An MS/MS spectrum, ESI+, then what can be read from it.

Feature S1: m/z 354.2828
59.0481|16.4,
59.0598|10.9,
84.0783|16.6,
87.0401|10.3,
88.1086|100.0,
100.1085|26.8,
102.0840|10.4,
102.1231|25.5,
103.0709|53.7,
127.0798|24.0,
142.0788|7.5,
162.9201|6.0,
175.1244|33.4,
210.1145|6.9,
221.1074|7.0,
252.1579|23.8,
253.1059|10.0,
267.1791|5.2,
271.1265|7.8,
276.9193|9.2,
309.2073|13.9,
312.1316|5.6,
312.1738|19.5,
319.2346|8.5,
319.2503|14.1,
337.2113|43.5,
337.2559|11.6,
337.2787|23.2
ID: Precursor loses NH3 to 337.2559. By mass alone: 59.0598 C2H7N2+. Retention time: 0.3 min.

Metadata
Species: Rattus norvegicus
Study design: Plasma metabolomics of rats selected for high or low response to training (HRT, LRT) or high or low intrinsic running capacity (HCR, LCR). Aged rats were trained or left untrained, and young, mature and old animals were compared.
Sample metadata: strain: high responder to training (HRT); time: 106 week of age; material: plasma; sex: Female; method: RP LC-QTOF; treatment: 8 weeks exercise training
Project: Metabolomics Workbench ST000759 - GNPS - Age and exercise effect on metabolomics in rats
